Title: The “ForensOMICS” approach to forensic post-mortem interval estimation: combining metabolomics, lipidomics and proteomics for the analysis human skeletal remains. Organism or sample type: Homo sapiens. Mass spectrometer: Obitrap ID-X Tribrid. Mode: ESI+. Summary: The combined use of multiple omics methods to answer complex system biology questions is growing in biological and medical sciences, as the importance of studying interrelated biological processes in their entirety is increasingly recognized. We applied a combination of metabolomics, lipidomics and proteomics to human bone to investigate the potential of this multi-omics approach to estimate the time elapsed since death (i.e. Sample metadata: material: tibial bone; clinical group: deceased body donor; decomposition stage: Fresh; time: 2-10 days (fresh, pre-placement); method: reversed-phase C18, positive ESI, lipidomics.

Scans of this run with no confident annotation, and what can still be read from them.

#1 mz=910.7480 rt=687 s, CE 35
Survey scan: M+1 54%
strong (>30%): 273.185 [C18H25O2+] 604.539 612.471 894.726 [C57H98O7+•]
medium (5-30%): 95.085 [C7H11+] 109.101 [C8H13+] 121.101 [C9H13+] 161.096 [C11H13O+] 274.188 301.216 [C20H29O2+] 329.211 [C21H29O3+] 603.535 [C39H71O4+] 611.467 [C39H63O5+]
weak (<5%): 135.117 [C10H15+]
-> Tentative composition C57H100NO7+.

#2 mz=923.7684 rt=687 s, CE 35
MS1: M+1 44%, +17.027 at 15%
strong (>30%): 321.240 [C18H34NaO3+] 493.389 [C30H53O5+] 495.404 [C30H55O5+] 605.549 [C39H73O4+] 641.511 642.515
medium (5-30%): 95.085 [C7H11+] 109.101 [C8H13+] 133.086 322.244 494.392 579.525 604.534 640.500 [C39H69NaO5+•]
-> Tentative composition C57H104NaO7+.

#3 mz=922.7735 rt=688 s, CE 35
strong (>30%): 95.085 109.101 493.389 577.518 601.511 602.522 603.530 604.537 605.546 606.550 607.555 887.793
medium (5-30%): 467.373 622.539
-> Tentative composition C59H102NO6+. The selected precursor is its M+2 isotope peak. The spectrum may be mixed.

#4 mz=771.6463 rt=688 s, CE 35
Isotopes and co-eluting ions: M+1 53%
strong (>30%): 771.647 [C47H88NaO6+ (precursor)]
weak (<5%): 95.085 [C7H11+] 109.101 [C8H13+] 467.409 [C29H55O4+] 489.391 493.426 495.437 [C29H60NaO4+] 515.407 [C31H56NaO4+] 517.423 521.456 [C33H61O4+] 543.438 [C33H60NaO4+] 549.488 [C35H65O4+] 571.470 [C35H64NaO4+]
-> C47H88NaO6+; most likely C47H88O6 as [M+Na]+. No structure assigned. Likely class: Glycerolipids.

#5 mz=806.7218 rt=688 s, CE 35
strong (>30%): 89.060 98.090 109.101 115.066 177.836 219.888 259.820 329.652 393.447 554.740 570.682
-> Tentative composition C48H97NNaO6+. Another ion of the same compound would help confirm this. Much of the strong signal is not assigned to this ion.

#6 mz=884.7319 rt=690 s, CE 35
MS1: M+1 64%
strong (>30%): 273.185 [C18H25O2+] 577.518 [C37H69O4+] 585.451 [C37H61O5+] 611.466 [C39H63O5+] 867.706 [C55H95O7+ loss of NH3]
medium (5-30%): 95.085 [C7H11+] 161.096 [C11H13O+] 175.111 [C12H15O+] 301.216 [C20H29O2+] 329.211 [C21H29O3+] 849.697 [C55H93O6+ loss of H2O + NH3]
weak (<5%): 109.101 [C8H13+] 245.190 549.488 [C35H65O4+]
-> Tentative composition C55H98NO7+.

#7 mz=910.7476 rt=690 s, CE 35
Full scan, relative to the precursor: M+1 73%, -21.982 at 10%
strong (>30%): 273.185 [C18H25O2+] 604.538 612.470 [C37H65NaO5+•] 894.725 [C55H99NaO7+•]
medium (5-30%): 95.085 [C7H11+] 109.101 [C8H13+] 111.091 161.096 [C11H13O+] 274.188 301.216 [C20H29O2+] 329.211 [C21H29O3+] 603.534 [C39H71O4+] 611.467 876.714
-> Tentative composition C55H101NNaO7+. Another ion of the same compound would help confirm this.

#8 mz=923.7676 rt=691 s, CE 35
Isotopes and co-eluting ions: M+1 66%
strong (>30%): 923.766 [C57H104NaO7+ (precursor)]
medium (5-30%): 321.240 [C18H34NaO3+] 641.512
weak (<5%): 95.085 [C7H11+] 97.101 [C7H13+] 109.101 [C8H13+] 121.101 [C9H13+] 133.086 319.225 603.534 [C39H71O4+] 604.535 606.553 625.517 639.497 [C39H68NaO5+]
-> Tentative composition C57H104NaO7+.

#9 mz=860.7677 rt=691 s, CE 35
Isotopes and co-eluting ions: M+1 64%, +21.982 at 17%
strong (>30%): 133.086 177.112 277.216 [C18H29O2+] 549.489 [C35H65O4+] 561.451 [C35H61O5+] 587.465 589.484 [C37H65O5+] 843.633
medium (5-30%): 187.840 273.185 [C18H25O2+] 331.081 390.448 501.177 769.016
-> Tentative composition C54H102NO6+.

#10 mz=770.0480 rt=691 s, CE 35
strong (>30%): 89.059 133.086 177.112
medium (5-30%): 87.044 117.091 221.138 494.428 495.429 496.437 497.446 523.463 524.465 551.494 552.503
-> Small ions: 133.086 C6H13O3+, 117.091 C6H13O2+, 89.059 C4H9O2+, 87.044 C4H7O2+. The spectrum may be mixed.

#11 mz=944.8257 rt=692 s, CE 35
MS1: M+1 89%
strong (>30%): 603.535 [C39H71O4+] 617.514 [C39H69O5+] 629.550 [C41H73O4+] 631.566 [C41H75O4+] 645.545 [C41H73O5+]
medium (5-30%): 95.085 [C7H11+] 107.085 [C8H11+] 109.101 [C8H13+] 121.101 [C9H13+] 135.117 [C10H15+] 599.503 [C39H67O4+] 627.535 [C41H71O4+] 643.530 [C41H71O5+] 824.680
-> Tentative composition C59H110NO7+. This scan alone may not settle the call.

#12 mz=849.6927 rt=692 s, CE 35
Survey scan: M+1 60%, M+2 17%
strong (>30%): 849.693 [C53H94NaO6+ (precursor)]
weak (<5%): 95.085 [C7H11+] 109.101 [C8H13+] 121.101 [C9H13+] 135.117 [C10H15+] 237.221 [C16H29O+] 522.526 545.456 [C35H61O4+] 547.472 [C35H63O4+] 567.437 569.454 573.488 [C37H65O4+] 595.469 623.499 [C39H68NaO4+]
-> Tentative composition C53H94NaO6+.

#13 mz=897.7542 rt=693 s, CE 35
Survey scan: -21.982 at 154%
strong (>30%): 897.751 [C55H102NaO7+ (precursor)]
medium (5-30%): 321.240 [C18H34NaO3+] 600.506 641.511 [C39H70NaO5+]
weak (<5%): 95.085 [C7H11+] 109.101 [C8H13+] 577.518 [C37H69O4+] 578.516 599.501 602.526 [C39H70O4+•] 613.478 [C37H66NaO5+] 615.496 703.042 778.128
-> Tentative composition C55H102NaO7+.

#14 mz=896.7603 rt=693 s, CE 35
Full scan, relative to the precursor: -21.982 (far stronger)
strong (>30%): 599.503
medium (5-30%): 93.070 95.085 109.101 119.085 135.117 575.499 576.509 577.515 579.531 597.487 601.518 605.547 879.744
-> Tentative composition C57H100NO6+.

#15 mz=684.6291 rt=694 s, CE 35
strong (>30%): 369.352 [C27H45+]
medium (5-30%): 89.059 95.085 [C7H11+] 109.101 [C8H13+] 133.086 135.117 [C10H15+] 147.117 [C11H15+] 149.133 [C11H17+] 161.132 [C12H17+] 667.538
weak (<5%): 81.070 [C6H9+] 83.085 [C6H11+] 177.112 369.326
-> Probably CE 18:1;O, C45H78O3, as [M+NH4]+. The spectrum may be mixed.

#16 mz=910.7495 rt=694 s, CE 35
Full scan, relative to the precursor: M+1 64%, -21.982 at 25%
strong (>30%): 273.185 [C18H25O2+] 603.534 [C39H71O4+] 611.466 [C39H63O5+] 893.721 [C57H97O7+ loss of NH3]
medium (5-30%): 95.085 [C7H11+] 109.101 [C8H13+] 301.216 [C20H29O2+] 329.211 [C21H29O3+] 339.290 [C21H39O3+] 575.503 [C37H67O4+] 577.517 [C37H69O4+] 613.482 [C39H65O5+] 637.481 [C41H65O5+] 910.752 [C57H100NO7+ (precursor)]
-> Tentative composition C57H100NO7+.

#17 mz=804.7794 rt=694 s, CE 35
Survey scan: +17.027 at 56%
strong (>30%): 522.524 [C34H68NO2+] 540.534 [C34H70NO3+]
medium (5-30%): 133.085 256.263 [C16H34NO+] 266.284 [C18H36N+] 284.294 [C18H38NO+] 302.305 [C18H40NO2+] 504.514 [C34H66NO+] 548.540 [C36H70NO2+] 786.768 [C52H100NO3+ loss of H2O] 804.779 [C52H102NO4+ (precursor)]
weak (<5%): 89.060 95.085 566.550 [C36H72NO3+]
-> C52H102NO4+; most likely C52H101NO4 as [M+H]+. No structure assigned. Likely class: Sphingolipids.

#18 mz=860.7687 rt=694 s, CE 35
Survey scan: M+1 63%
strong (>30%): 133.086 151.112 [C10H15O+] 177.112 209.162 277.216 [C18H29O2+] 339.147 341.342 [C22H45O2+] 549.488 [C35H65O4+] 554.261 561.450 [C35H61O5+] 587.466 773.814 777.486 843.634
-> Tentative composition C54H102NO6+. Likely class: Glycerolipids. This scan alone may not settle the call.

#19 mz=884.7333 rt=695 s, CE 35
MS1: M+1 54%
strong (>30%): 273.185 [C18H25O2+] 577.519 [C37H69O4+] 867.707 [C55H95O7+ loss of NH3]
medium (5-30%): 109.101 [C8H13+] 161.096 [C11H13O+] 229.159 [C16H21O+] 301.216 [C20H29O2+] 329.211 [C21H29O3+] 549.488 [C35H65O4+] 585.452 [C37H61O5+] 611.467 [C39H63O5+]
weak (<5%): 95.085 [C7H11+] 151.111 [C10H15O+] 313.273 [C19H37O3+]
-> Tentative composition C55H98NO7+.

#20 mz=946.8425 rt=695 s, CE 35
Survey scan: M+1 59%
strong (>30%): 601.519 [C39H69O4+] 603.535 [C39H71O4+] 605.550 [C39H73O4+] 617.513 [C39H69O5+] 619.528 [C39H71O5+] 633.580 [C41H77O4+] 647.558 [C41H75O5+] 946.844 [C59H112NO7+ (precursor)]
medium (5-30%): 95.085 [C7H11+] 339.290 [C21H39O3+] 599.504 629.550 [C41H73O4+] 631.564 [C41H75O4+] 911.802 [C59H107O6+ loss of H2O + NH3]
-> Tentative composition C59H112NO7+.

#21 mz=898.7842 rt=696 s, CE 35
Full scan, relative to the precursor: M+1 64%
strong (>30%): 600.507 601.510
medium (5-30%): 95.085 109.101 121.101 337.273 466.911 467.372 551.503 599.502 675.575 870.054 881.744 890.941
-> Tentative composition C57H104NO6+.

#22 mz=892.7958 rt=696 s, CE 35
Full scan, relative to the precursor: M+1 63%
strong (>30%): 575.504 [C37H67O4+] 577.519 [C37H69O4+] 579.534 [C37H71O4+] 593.513 [C37H69O5+] 601.519 619.529 [C39H71O5+]
medium (5-30%): 95.085 [C7H11+] 109.101 [C8H13+] 313.273 [C19H37O3+] 573.487 591.499 [C37H67O5+] 603.533 [C39H71O4+] 605.550 [C39H73O4+] 857.758 [C55H101O6+ loss of H2O + NH3]
-> Tentative composition C55H106NO7+.

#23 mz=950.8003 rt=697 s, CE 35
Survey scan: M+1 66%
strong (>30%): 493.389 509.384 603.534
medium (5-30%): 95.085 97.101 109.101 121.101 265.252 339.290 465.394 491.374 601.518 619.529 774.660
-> Small ions: 121.101 C9H13+, 109.101 C8H13+, 97.101 C7H13+, 95.085 C7H11+.

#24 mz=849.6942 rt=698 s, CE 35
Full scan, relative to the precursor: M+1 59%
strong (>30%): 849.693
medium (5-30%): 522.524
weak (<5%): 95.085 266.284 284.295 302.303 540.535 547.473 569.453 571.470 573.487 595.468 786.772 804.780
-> Tentative composition C53H94NaO6+.

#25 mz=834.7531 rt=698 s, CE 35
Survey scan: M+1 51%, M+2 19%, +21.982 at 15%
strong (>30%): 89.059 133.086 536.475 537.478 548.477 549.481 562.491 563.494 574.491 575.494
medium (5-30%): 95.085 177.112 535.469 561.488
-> Tentative composition C52H100NO6+.

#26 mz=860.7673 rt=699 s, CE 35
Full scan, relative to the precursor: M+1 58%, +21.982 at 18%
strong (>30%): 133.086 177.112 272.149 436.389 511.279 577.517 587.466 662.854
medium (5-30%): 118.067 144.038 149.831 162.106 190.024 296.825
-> Tentative composition C54H102NO6+. This scan alone may not settle the call.

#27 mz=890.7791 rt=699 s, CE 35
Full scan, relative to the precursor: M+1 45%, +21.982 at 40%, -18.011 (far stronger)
strong (>30%): 575.503 [C37H67O4+] 577.519 [C37H69O4+] 578.523 591.498 [C37H67O5+] 617.513 [C39H69O5+]
medium (5-30%): 95.085 [C7H11+] 109.101 [C8H13+] 261.221 [C18H29O+] 573.487 [C37H65O4+] 579.528 599.500 603.535 [C39H71O4+] 837.736 855.741 [C55H99O6+ loss of H2O + NH3]
-> Tentative composition C55H104NO7+.

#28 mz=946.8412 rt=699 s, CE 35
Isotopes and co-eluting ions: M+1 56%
strong (>30%): 275.200 [C18H27O2+] 577.518 [C37H69O4+] 601.519 [C39H69O4+] 605.549 [C39H73O4+] 617.513 [C39H69O5+] 869.722
medium (5-30%): 95.085 [C7H11+] 277.216 [C18H29O2+] 587.467 613.481 619.529 [C39H71O5+] 647.502 649.517 946.838 [C59H112NO7+ (precursor)]
-> Tentative composition C59H112NO7+.

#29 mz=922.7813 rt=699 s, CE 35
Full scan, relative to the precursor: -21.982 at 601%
strong (>30%): 95.085 [C7H11+] 576.507 577.511 603.534 [C39H71O4+] 605.549 [C39H73O4+] 607.565 [C39H75O4+] 625.519 [C41H69O4+]
medium (5-30%): 109.101 [C8H13+] 121.101 [C9H13+] 263.237 [C18H31O+] 575.503 [C37H67O4+] 599.501 [C39H67O4+] 631.565 [C41H75O4+] 649.512
-> C59H104NO6+; most likely C59H100O6 as [M+NH4]+. No structure assigned. Likely class: Glycerolipids. This scan alone may not settle the call.
